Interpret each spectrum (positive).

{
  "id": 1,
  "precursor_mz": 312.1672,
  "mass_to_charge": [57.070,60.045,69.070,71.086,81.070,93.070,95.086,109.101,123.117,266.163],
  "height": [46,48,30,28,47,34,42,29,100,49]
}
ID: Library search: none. Formula: undetermined. Mass differences fit CH2O2 to 266.163. Small ions: 123.117 C9H15+, 109.101 C8H13+, 95.086 C7H11+, 93.070 C7H9+, 81.070 C6H9+, 71.086 C5H11+, 69.070 C5H9+, 60.045 C2H6NO+, 57.070 C4H9+. Retention 994 s.

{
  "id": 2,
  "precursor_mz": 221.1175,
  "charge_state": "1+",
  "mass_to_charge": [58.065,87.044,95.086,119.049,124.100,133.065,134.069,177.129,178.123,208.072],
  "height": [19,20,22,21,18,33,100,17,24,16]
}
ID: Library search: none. Formula: undetermined. Mass differences fit CO2 to 177.129. Small ions: 133.065 C9H9O+, 119.049 C8H7O+, 95.086 C7H11+, 87.044 C4H7O2+, 58.065 C3H8N+. Retention 920 s.

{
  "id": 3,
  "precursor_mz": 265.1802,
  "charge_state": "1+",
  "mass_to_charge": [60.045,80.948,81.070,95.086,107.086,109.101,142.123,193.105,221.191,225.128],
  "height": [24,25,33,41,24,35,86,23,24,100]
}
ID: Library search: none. Formula: undetermined. Mass differences fit CO2 to 221.191. Small ions: 142.123 C8H16NO+, 109.101 C8H13+, 107.086 C8H11+, 95.086 C7H11+, 81.070 C6H9+, 60.045 C2H6NO+. Retention 949 s.

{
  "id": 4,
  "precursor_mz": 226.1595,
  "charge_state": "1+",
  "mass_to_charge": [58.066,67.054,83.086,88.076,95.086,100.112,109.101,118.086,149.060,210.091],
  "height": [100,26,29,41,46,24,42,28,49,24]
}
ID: Tentative composition C16H20N+. Estimated probability 0.57. Retention 875 s.
Peak formulas, by exact mass: 58.066 C3H8N+; 67.054 C5H7+; 83.086 C6H11+; 95.086 C7H11+; 100.112 C6H14N+; 109.101 C8H13+

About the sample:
Instrument: Q Exactive
Preparation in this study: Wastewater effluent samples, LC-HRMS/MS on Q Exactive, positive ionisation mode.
Method: positive mode LC-MS/MS Q Exactive
Material: wastewater effluent
Project: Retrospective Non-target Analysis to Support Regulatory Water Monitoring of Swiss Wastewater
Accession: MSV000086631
